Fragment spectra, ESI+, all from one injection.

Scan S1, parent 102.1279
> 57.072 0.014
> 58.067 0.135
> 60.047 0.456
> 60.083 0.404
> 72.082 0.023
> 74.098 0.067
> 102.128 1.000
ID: Tentative composition C6H16N+. Elutes at 498 s.

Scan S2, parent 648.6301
> 264.268 0.194 <C18H34N+>
> 282.279 0.086 <C18H36NO+>
> 289.254 0.064 <C20H33O+>
> 290.257 0.072
> 341.305 0.081 <C21H41O3+>
> 342.308 0.101
> 612.606 0.041 <C42H78NO+>
> 630.556 0.123
> 630.618 1.000 <C42H80NO2+>
> 648.631 0.970 <C42H82NO3+ precursor>
ID: Tentatively the lipid Cer 42:2;O2 (C42H81NO3, [M+H]+). (p = 0.53). Elutes at 504 s.

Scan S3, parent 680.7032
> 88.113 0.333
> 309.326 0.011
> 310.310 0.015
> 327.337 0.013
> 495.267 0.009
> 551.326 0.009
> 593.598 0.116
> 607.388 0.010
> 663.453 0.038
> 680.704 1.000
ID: Low-mass fragments fit 88.113 C5H14N+. Ranked ion formulas (unconfirmed): C48H90N+ 0.34; C43H90N3O2+ 0.11. Elutes at 504 s.

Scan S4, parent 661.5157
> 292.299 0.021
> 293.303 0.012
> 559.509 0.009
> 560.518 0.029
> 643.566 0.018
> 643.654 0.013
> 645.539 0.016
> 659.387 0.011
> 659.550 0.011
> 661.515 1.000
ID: Ion formula C39H74KO5+; adduct and structure open. Another ion of the same compound would help confirm this. Elutes at 509 s.

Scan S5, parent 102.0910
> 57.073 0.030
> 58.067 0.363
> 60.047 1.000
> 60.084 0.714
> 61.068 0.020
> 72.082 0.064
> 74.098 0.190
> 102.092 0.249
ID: Tentative composition C5H12NO+. Elutes at 511 s.

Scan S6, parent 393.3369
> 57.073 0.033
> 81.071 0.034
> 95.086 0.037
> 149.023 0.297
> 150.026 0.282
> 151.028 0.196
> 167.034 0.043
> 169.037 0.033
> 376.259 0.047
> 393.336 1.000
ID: Low-mass fragments fit 95.086 C7H11+. Elutes at 517 s.

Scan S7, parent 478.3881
> 88.113 1.000 <C5H14N+>
> 478.389 0.333 <C29H52NO4+ precursor>
ID: Tentative composition C29H52NO4+. Likely class: Steroids and steroid derivatives. (p = 0.72). Elutes at 518 s.

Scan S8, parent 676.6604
> 292.299 0.020
> 300.295 0.018
> 310.310 0.050 <C20H40NO+>
> 328.322 0.030 <C20H42NO2+>
> 559.516 0.029
> 640.636 0.036 <C44H82NO+>
> 643.606 0.079
> 658.590 0.047
> 658.650 0.735 <C44H84NO2+>
> 676.661 1.000 <C44H86NO3+ precursor>
ID: Tentatively the lipid Cer 44:2;O2 (C44H85NO3, [M+H]+). (p = 0.95). Elutes at 525 s.

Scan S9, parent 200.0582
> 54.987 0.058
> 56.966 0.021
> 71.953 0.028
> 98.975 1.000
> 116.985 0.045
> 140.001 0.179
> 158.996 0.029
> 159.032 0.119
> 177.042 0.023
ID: Reads as calcium adduct ion (CaC7H14NO3+). (p = 0.58). Elutes at 527 s.

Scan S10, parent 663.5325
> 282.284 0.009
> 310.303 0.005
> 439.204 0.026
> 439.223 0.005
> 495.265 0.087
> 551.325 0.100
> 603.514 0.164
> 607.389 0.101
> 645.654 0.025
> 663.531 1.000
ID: Tentative composition C39H76KO5+. Another ion of the same compound would help confirm this. Elutes at 532 s.

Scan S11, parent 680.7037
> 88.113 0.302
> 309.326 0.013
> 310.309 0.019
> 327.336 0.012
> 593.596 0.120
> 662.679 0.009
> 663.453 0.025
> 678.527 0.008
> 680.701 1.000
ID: Low-mass fragments fit 88.113 C5H14N+. Ranked ion formulas (unconfirmed): C43H90N3O2+ 0.11. Elutes at 532 s.

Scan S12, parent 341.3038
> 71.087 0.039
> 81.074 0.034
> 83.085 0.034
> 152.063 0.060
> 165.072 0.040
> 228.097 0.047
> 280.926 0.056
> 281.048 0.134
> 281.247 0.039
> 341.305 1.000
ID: Ion formula C21H41O3+; adduct and structure open. This scan alone may not settle the call. Elutes at 534 s.

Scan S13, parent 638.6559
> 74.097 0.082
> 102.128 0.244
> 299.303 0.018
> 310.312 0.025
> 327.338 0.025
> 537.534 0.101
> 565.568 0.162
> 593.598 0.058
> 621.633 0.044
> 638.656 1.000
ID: Neutral losses: C2H7N to 593.598. Low-mass fragments fit 102.128 C6H16N+. Ranked ion formulas (unconfirmed): C40H84N3O2+ 0.26. Elutes at 535 s.

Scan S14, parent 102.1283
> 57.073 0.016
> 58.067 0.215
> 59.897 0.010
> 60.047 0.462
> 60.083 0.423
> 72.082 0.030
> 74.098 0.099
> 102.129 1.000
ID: Tentative composition C6H16N+. Elutes at 536 s.

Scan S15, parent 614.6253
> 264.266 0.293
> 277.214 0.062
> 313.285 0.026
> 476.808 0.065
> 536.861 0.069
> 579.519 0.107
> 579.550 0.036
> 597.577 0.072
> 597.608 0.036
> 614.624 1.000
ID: Ion formula C42H80NO+; adduct and structure open. This scan alone may not settle the call. Elutes at 537 s.

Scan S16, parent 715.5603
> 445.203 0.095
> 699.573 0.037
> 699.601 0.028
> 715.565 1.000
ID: Tentative composition C43H80KO5+. Another ion of the same compound would help confirm this. Elutes at 538 s.

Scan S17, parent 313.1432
> 65.038 0.057 <C5H5+>
> 91.055 0.891 <C7H7+>
> 121.025 0.037
> 149.022 1.000
> 205.086 0.257 <C12H13O3+>
> 210.922 0.053
> 239.073 0.038
> 295.223 0.021
> 313.145 0.135 <C19H21O4+ precursor>
ID: Ion formula C19H21O4+; adduct and structure open. Likely class: Benzene and substituted derivatives. This scan alone may not settle the call. (p = 0.98). Elutes at 541 s.

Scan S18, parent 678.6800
> 310.310 0.027 <C20H40NO+>
> 312.328 0.015
> 368.386 0.018
> 618.499 0.015
> 642.661 0.034
> 660.667 0.448 <C44H86NO2+>
> 660.838 0.023
> 661.451 0.021
> 674.639 0.020
> 678.676 1.000 <C44H88NO3+ precursor>
ID: C44H88NO3+; most likely C44H87NO3 as [M+H]+. No structure assigned. Likely class: Sphingolipids. This scan alone may not settle the call. (p = 0.82). Elutes at 545 s.

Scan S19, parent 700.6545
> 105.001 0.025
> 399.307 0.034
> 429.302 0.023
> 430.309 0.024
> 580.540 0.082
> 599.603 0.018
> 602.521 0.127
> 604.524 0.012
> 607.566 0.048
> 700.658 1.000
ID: Ion formula C44H87NNaO3+; adduct and structure open. Another ion of the same compound would help confirm this. Elutes at 545 s.

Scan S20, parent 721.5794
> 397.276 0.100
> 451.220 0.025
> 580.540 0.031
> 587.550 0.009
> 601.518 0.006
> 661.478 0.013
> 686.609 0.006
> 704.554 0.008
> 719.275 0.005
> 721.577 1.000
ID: Tentative composition C45H78NaO5+. Elutes at 546 s.

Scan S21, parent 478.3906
> 88.113 1.000 <C5H14N+>
> 167.992 0.028
> 355.413 0.168
> 478.390 0.380 <C29H52NO4+ precursor>
ID: Tentative composition C29H52NO4+. (p = 0.63). Elutes at 547 s.

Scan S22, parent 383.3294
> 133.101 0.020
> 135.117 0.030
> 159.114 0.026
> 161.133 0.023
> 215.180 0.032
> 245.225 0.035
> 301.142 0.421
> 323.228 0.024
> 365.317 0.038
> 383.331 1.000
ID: Tentative composition C27H43O+. This scan alone may not settle the call. Elutes at 549 s.

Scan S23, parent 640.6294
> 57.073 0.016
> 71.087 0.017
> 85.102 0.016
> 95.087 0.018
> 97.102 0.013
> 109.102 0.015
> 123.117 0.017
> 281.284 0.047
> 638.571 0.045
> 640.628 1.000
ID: Low-mass fragments fit 123.117 C9H15+, 109.102 C8H13+, 97.102 C7H13+, 95.087 C7H11+. Elutes at 553 s.

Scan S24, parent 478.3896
> 88.113 1.000 <C5H14N+>
> 338.377 0.088 <C23H48N+>
> 356.383 0.028
> 478.389 0.632 <C29H52NO4+ precursor>
ID: Tentative composition C29H52NO4+. Likely class: Steroids and steroid derivatives. (p = 0.81). Elutes at 569 s.

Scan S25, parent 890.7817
> 354.409 0.049 <C24H52N+>
> 575.506 0.064 <C37H67O4+>
> 577.516 0.024
> 591.496 0.852 <C37H67O5+>
> 603.534 0.252 <C39H71O4+>
> 619.529 0.086 <C39H71O5+>
> 873.748 0.037 <C55H101O7+>
> 890.778 1.000 <C55H104NO7+ precursor>
ID: Tentative composition C55H104NO7+. Elutes at 569 s.

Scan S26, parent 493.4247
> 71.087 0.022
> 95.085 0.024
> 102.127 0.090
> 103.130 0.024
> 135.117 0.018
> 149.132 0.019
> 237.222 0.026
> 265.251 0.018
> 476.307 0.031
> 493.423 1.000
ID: Tentative composition C31H57O4+. This scan alone may not settle the call. Elutes at 573 s.

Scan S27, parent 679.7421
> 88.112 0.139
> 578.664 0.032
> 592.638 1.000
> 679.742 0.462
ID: Low-mass fragments fit 88.112 C5H14N+. Ranked ion formulas (unconfirmed): C45H95N2O+ 0.32. Elutes at 579 s.

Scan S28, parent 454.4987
> 282.315 0.109 <C19H40N+>
> 283.324 0.016
> 284.331 0.055 <C19H42N+>
> 300.326 0.149 <C19H42NO+>
> 410.472 0.006
> 413.266 0.019
> 454.499 1.000 <C30H64NO+ precursor>
ID: C30H64NO+; most likely C30H64NO as [M]+. No structure assigned. (p = 0.78). Elutes at 580 s.

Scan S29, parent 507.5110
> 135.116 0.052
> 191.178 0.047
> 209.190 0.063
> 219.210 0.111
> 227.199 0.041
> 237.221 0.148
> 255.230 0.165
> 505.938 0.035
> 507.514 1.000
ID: Ranked ion formulas (unconfirmed): C34H67O2+ 0.58. If C34H67O2+: main product ions: 255.230 C16H31O2+, 237.221 C16H29O+, 227.199 C14H27O2+, 219.210 C16H27+, 209.190 C14H25O+, 191.178 C14H23+, 135.116 C10H15+. Elutes at 583 s.

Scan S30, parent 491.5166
> 69.070 0.068 <C5H9+>
> 81.072 0.055
> 97.101 0.081 <C7H13+>
> 109.102 0.138 <C8H13+>
> 151.147 0.050 <C11H19+>
> 323.105 0.074
> 379.167 0.053
> 431.074 0.085
> 473.505 0.208 <C34H65+>
> 491.518 1.000 <C34H67O+ precursor>
ID: Tentative composition C34H67O+. This scan alone may not settle the call. (p = 0.71). Elutes at 588 s.

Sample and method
Sample origin: Homo sapiens
Dose: 200 uM
Strain: Huh7 Lok cell line
Time: 24 h
Genotype: GCKR knockdown
Treatment: oleic acid
Medium: delipidated serum DMEM
Material: cells
Method: QTOF positive mode
Dataset: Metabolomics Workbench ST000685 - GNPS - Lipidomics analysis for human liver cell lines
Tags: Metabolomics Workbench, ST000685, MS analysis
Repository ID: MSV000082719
